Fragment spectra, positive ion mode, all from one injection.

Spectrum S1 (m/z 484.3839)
(57.0703, 21%)[C4H9+] (59.0496, 5%)[C3H7O+]
(71.0858, 26%)[C5H11+] (73.0651, 3%)
(85.1013, 20%)[C6H13+] (87.0441, 3%)
(89.0597, 100%)[C4H9O2+] (101.0597, 17%)[C5H9O2+]
(117.0909, 5%)[C6H13O2+] (133.0858, 54%)[C6H13O3+]
(177.1117, 11%)[C8H17O4+] (221.1401, 2%)
(273.2418, 2%) (327.2013, 9%)[C14H31O8+]
(467.3564, 4%)
[M+NH4]+ of C24H50O8; a weak lead is CCCCCCCCCCOCCOCCOCCOCCOCCOCCOCCO or something close to it. Class: Organooxygen compounds. Estimated probability 0.66. Elutes at 6.2 min.
Chance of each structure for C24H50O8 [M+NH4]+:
CCCCCCCCCCOCCOCCOCCOCCOCCOCCOCCO (0.66)
other (0.34)

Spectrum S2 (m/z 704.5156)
(57.0704, 24%)[C4H9+] (59.0497, 3%)
(71.0857, 24%)[C5H11+] (73.0650, 9%)[C4H9O+]
(81.9395, 2%) (85.1013, 26%)[C6H13+]
(87.0442, 12%)[C4H7O2+] (89.0597, 100%)[C4H9O2+]
(90.0632, 3%) (112.8718, 2%)
(117.0910, 5%)[C6H13O2+] (133.0860, 42%)[C6H13O3+]
(141.1641, 3%) (177.1123, 13%)[C8H17O4+]
(370.1398, 2%) (638.2233, 2%)
[M+NH4]+ of C34H70O13; a weak lead is CCCCCCCCCCOCCOCCOCCOCCOCCOCCOCCOCCOCCOCCOCCOCCO or something close to it. Estimated probability 0.58. Elutes at 6.3 min.
Chance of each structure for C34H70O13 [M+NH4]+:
CCCCCCCCCCOCCOCCOCCOCCOCCOCCOCCOCCOCCOCCOCCOCCO (0.58)
other (0.42)

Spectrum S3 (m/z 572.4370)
(57.0704, 21%)[C4H9+] (59.0496, 2%)
(71.0858, 24%)[C5H11+] (73.0650, 7%)[C4H9O+]
(83.0857, 2%) (85.1013, 26%)[C6H13+]
(87.0441, 7%)[C4H7O2+] (89.0597, 100%)[C4H9O2+]
(99.1168, 2%) (117.0910, 6%)[C6H13O2+]
(131.0704, 1%) (133.0858, 50%)[C6H13O3+]
(134.0900, 1%) (141.1639, 2%)
(177.1121, 15%)[C8H17O4+] (180.1196, 1%)
(221.1386, 1%) (229.2160, 2%)
(236.2792, 1%) (389.7241, 1%)
(465.8386, 1%) (472.6900, 1%)
[M+NH4]+ of C28H58O10; a weak lead is CCCCCCCCCCOCCOCCOCCOCCOCCOCCOCCOCCOCCO or something close to it. Estimated probability 0.54. Elutes at 6.3 min.
Chance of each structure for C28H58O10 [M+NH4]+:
CCCCCCCCCCOCCOCCOCCOCCOCCOCCOCCOCCOCCO (0.54)
CC(C)CCCCCCCOCCOCCOCCOCCOCCOCCOCCOCCOCCO (0.04)
other (0.42)

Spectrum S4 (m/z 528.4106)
(57.0703, 21%)[C4H9+] (59.0495, 2%)
(71.0858, 23%)[C5H11+] (73.0650, 6%)[C4H9O+]
(83.0854, 4%) (85.1013, 21%)[C6H13+]
(87.0438, 7%)[C4H7O2+] (89.0597, 100%)[C4H9O2+]
(90.0631, 2%) (99.1169, 2%)
(101.0596, 1%) (117.0913, 4%)[C6H13O2+]
(131.0698, 1%) (133.0859, 52%)[C6H13O3+]
(134.0888, 1%) (141.1630, 1%)
(175.0967, 1%) (177.1122, 13%)[C8H17O4+]
(185.1897, 2%) (221.1381, 1%)
(229.2159, 5%)[C14H29O2+] (273.2414, 2%)
(371.2271, 2%) (511.3870, 2%)
Likely CCCCCCCCCCOCCOCCOCCOCCOCCOCCOCCOCCO or a close isomer (C26H54O9, [M+NH4]+). Estimated probability 0.71. Elutes at 6.3 min.
Chance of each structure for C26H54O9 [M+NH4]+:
CCCCCCCCCCOCCOCCOCCOCCOCCOCCOCCOCCO (0.71)
other (0.29)

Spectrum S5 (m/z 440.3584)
(57.0704, 16%)[C4H9+] (59.0497, 2%)
(69.0703, 1%) (71.0858, 22%)[C5H11+]
(73.0650, 6%)[C4H9O+] (83.0856, 2%)
(85.1013, 25%)[C6H13+] (87.0443, 4%)[C4H7O2+]
(89.0597, 100%)[C4H9O2+] (99.1169, 4%)
(107.0704, 1%) (117.0912, 4%)[C6H13O2+]
(133.0859, 42%)[C6H13O3+] (141.1632, 2%)
(151.0961, 1%) (177.1123, 11%)[C8H17O4+]
(229.2163, 6%)[C14H29O2+] (239.1495, 2%)
(273.2424, 2%) (283.1738, 8%)
(315.3591, 1%) (423.3312, 6%)[C22H47O7+]
(424.3365, 1%)
[M+NH4]+ of C22H46O7; a weak lead is CCCCCCCCCCOCCOCCOCCOCCOCCOCCO or something close to it. Estimated probability 0.64. Elutes at 6.3 min.
Chance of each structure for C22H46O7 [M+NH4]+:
CCCCCCCCCCOCCOCCOCCOCCOCCOCCO (0.64)
CC(C)CCCCCCCOCCOCCOCCOCCOCCOCCO (0.06)
other (0.30)

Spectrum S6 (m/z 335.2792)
(57.0704, 31%)[C4H9+] (69.0451, 5%)
(69.0703, 1%) (71.0858, 31%)[C5H11+]
(73.0651, 2%) (83.0858, 3%)
(85.1013, 27%)[C6H13+] (89.0597, 100%)
(107.0702, 7%)[C4H11O3+] (133.0858, 29%)
(151.0964, 5%)[C6H15O4+] (177.1128, 6%)
(191.8940, 1%) (195.1231, 14%)[C8H19O5+]
(335.2744, 3%)
[M+H]+ of C18H38O5; a weak lead is 2-[2-[2-(2-decoxyethoxy)ethoxy]ethoxy]ethanol, CCCCCCCCCCOCCOCCOCCOCCO or something close to it. Estimated probability 0.70. Elutes at 6.3 min.
Chance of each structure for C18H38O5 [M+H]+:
2-[2-[2-(2-decoxyethoxy)ethoxy]ethoxy]ethanol, CCCCCCCCCCOCCOCCOCCOCCO (0.70)
other (0.30)

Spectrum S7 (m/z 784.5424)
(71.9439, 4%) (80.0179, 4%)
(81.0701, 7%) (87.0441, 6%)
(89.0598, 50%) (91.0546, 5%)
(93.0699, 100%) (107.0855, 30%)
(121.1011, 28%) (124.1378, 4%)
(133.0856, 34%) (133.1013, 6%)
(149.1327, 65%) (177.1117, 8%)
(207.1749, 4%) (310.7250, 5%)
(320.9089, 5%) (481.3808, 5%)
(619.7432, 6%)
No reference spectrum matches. No confident formula. Small ions: 149.1327 C11H17+, 133.1013 C10H13+, 133.0856 C6H13O3+, 121.1011 C9H13+, 107.0855 C8H11+, 93.0699 C7H9+, 91.0546 C7H7+, 89.0598 C4H9O2+, 87.0441 C4H7O2+, 81.0701 C6H9+. Often a marker: 133.0856 (polyethylene glycol unit), 89.0598 (polyethylene glycol unit); isomers are possible. Elutes at 6.3 min.

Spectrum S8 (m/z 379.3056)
(57.0703, 23%)[C4H9+] (69.0451, 2%)
(71.0858, 22%)[C5H11+] (73.0653, 2%)
(74.9703, 1%) (83.0857, 3%)
(85.1013, 25%)[C6H13+] (87.0445, 2%)
(89.0597, 100%)[C4H9O2+] (133.0861, 37%)[C6H13O3+]
(177.1122, 4%) (183.0309, 2%)
(185.1743, 2%) (239.1490, 4%)
(282.0920, 2%) (307.3080, 3%)
[M+H]+ of C20H42O6; a weak lead is 2-[2-[2-[2-(2-decoxyethoxy)ethoxy]ethoxy]ethoxy]ethanol, CCCCCCCCCCOCCOCCOCCOCCOCCO or something close to it. Class: Organooxygen compounds. Estimated probability 0.62. Elutes at 6.3 min.
Chance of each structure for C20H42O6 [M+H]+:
2-[2-[2-[2-(2-decoxyethoxy)ethoxy]ethoxy]ethoxy]ethanol, CCCCCCCCCCOCCOCCOCCOCCOCCO (0.62)
CCCCCCC(C)CCOCCOCCOCCOCCOCCO (0.03)
other (0.35)

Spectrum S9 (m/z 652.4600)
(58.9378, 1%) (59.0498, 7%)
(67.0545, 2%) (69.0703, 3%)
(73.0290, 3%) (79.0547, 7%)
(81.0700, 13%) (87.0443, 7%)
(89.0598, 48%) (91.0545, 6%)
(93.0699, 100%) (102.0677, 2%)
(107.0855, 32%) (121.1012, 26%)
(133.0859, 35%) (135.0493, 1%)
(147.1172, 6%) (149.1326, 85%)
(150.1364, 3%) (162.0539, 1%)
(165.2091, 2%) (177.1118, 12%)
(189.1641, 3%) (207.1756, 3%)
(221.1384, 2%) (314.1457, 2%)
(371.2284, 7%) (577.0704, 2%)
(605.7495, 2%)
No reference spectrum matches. No confident formula. Small ions: 149.1326 C11H17+, 147.1172 C11H15+, 133.0859 C6H13O3+, 121.1012 C9H13+, 107.0855 C8H11+, 93.0699 C7H9+, 91.0545 C7H7+, 89.0598 C4H9O2+, 87.0443 C4H7O2+, 81.0700 C6H9+, 79.0547 C6H7+, 59.0498 C3H7O+. Often a marker: 133.0859 (polyethylene glycol unit), 89.0598 (polyethylene glycol unit); isomers are possible. Elutes at 6.3 min.

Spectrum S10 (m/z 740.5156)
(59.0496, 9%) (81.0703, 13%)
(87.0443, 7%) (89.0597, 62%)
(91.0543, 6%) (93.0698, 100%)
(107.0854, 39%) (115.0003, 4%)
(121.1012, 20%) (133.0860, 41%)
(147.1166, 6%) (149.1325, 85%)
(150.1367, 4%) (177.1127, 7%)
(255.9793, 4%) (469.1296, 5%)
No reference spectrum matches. Candidate ion formulas, none certain: C37H74NO13+ (score 0.77, explains 88%). The first would be C37H70O13 as [M+NH4]+. Under C37H74NO13+: fragments: 177.1127 C8H17O4+, 149.1325 C11H17+, 147.1166 C11H15+, 133.0860 C6H13O3+, 121.1012 C9H13+, 107.0854 C8H11+, 93.0698 C7H9+, 91.0543 C7H7+, 89.0597 C4H9O2+, 87.0443 C4H7O2+, 81.0703 C6H9+, 59.0496 C3H7O+. Elutes at 6.3 min.

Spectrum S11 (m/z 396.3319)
(57.0704, 9%)[C4H9+] (64.0394, 3%)
(71.0859, 26%)[C5H11+] (85.1014, 31%)[C6H13+]
(89.0597, 100%)[C4H9O2+] (108.1047, 4%)
(124.0015, 4%) (133.0855, 45%)[C6H13O3+]
(151.0968, 7%)[C6H15O4+] (239.1495, 18%)[C10H23O6+]
(379.3055, 11%)[C20H43O6+] (382.4355, 5%)
[M+NH4]+ of C20H42O6; a weak lead is 2-[2-[2-[2-(2-decoxyethoxy)ethoxy]ethoxy]ethoxy]ethanol, CCCCCCCCCCOCCOCCOCCOCCOCCO or something close to it. Estimated probability 0.51. Elutes at 6.3 min.
Chance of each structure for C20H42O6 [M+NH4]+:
2-[2-[2-[2-(2-decoxyethoxy)ethoxy]ethoxy]ethoxy]ethanol, CCCCCCCCCCOCCOCCOCCOCCOCCO (0.51)
CCCCC(C)CCCCOCCOCCOCCOCCOCCO (0.06)
CCCCCCC(C)CCOCCOCCOCCOCCOCCO (0.05)
CC(C)CCCCCCCOCCOCCOCCOCCOCCO (0.04)
CCCCCC(C)CCCOCCOCCOCCOCCOCCO (0.04)
other (0.30)

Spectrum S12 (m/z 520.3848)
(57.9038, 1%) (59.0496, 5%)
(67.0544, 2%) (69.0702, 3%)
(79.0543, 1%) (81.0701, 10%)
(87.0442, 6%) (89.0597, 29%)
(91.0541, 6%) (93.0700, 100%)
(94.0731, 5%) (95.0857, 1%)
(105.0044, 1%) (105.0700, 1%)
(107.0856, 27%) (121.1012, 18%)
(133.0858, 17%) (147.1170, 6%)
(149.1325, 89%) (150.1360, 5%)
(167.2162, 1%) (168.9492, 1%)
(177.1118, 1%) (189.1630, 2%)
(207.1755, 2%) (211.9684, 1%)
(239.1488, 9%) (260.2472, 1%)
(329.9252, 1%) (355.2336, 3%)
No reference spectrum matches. Candidate ion formulas, none certain: C27H54NO8+ (score 0.80, explains 89%). Under C27H54NO8+: main product ions: 239.1488 C10H23O6+, 149.1325 C11H17+, 147.1170 C11H15+, 121.1012 C9H13+, 107.0856 C8H11+, 93.0700 C7H9+, 91.0541 C7H7+, 87.0442 C4H7O2+, 81.0701 C6H9+, 59.0496 C3H7O+. Elutes at 6.3 min.

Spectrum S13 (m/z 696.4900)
(59.0497, 4%)[C3H7O+] (77.9240, 4%)
(79.0545, 5%)[C6H7+] (81.0699, 7%)[C6H9+]
(84.0673, 3%) (87.0439, 5%)[C4H7O2+]
(89.0597, 53%)[C4H9O2+] (93.0699, 100%)[C7H9+]
(94.0732, 4%) (97.0666, 3%)
(107.0857, 30%)[C8H11+] (121.1010, 26%)[C9H13+]
(133.0859, 35%)[C6H13O3+] (149.1326, 66%)[C11H17+]
(177.1118, 5%)[C8H17O4+] (207.1737, 5%)[C14H23O+]
(664.2911, 4%)
Best ion formula, uncertain: C35H70NO12+. This spectrum alone may not be enough to confirm it. Estimated probability 0.51. Elutes at 6.3 min.

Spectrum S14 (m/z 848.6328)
(57.0339, 5%)[C3H5O+] (59.0496, 100%)[C3H7O+]
(63.9254, 2%) (92.0843, 2%)
(107.9001, 2%) (115.0755, 8%)[C6H11O2+]
(117.0909, 37%)[C6H13O2+] (175.1332, 15%)[C9H19O3+]
(404.8331, 3%) (546.3409, 2%)
[M+NH4]+ of C42H86O15, probably CC(O)COC(C)COC(C)COC(C)COC(C)COC(C)COC(C)COC(C)COC(C)COC(C)COC(C)COC(C)COC(C)COC(C)CO. Estimated probability 0.80. Elutes at 6.4 min.
Chance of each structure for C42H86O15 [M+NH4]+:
CC(O)COC(C)COC(C)COC(C)COC(C)COC(C)COC(C)COC(C)COC(C)COC(C)COC(C)COC(C)COC(C)COC(C)CO (0.80)
other (0.20)

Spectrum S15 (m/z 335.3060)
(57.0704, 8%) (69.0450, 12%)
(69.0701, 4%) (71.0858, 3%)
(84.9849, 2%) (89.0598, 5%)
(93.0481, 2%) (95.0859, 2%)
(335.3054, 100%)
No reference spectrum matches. No confident formula. Small ions: 95.0859 C7H11+, 89.0598 C4H9O2+, 71.0858 C5H11+, 69.0701 C5H9+, 69.0450 C3H5N2+, 57.0704 C4H9+. Often a marker: 89.0598 (polyethylene glycol unit); isomers are possible. Elutes at 6.4 min.

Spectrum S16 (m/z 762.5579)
(57.0704, 28%)[C4H9+] (59.0053, 1%)
(59.0495, 6%)[C3H7O+] (71.0858, 24%)[C5H11+]
(72.8851, 2%) (73.0650, 6%)[C4H9O+]
(76.9770, 1%) (81.0724, 1%)
(85.1013, 23%)[C6H13+] (87.0443, 13%)[C4H7O2+]
(89.0598, 100%)[C4H9O2+] (91.0987, 2%)
(97.1009, 2%) (99.1169, 2%)
(117.0908, 7%)[C6H13O2+] (131.0698, 3%)
(133.0858, 39%)[C6H13O3+] (155.1793, 2%)
(177.1117, 12%)[C8H17O4+] (243.2319, 2%)
(399.0155, 2%)
C37H80NO14+; most likely C37H76O14 as [M+NH4]+. No structure assigned. Class: Organooxygen compounds. Estimated probability 0.87. Elutes at 6.6 min.
Chance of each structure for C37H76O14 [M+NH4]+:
CCCCCCCCCCCOCCOCCOCCOCCOCCOCCOCCOCCOCCOCCOCCOCCOCCO (0.46)
other (0.54)

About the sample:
Mass spectrometer: Q Exactive
Preparation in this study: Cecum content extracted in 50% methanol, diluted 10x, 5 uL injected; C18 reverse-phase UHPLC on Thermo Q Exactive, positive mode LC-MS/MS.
This injection: method: C18 reverse phase, positive mode, Q Exactive; run type: standard; material: standard mix
Study: CMI - SEED - Cecum Metabolomics
Keywords: rat, cecum, SEED, CMI
Accession: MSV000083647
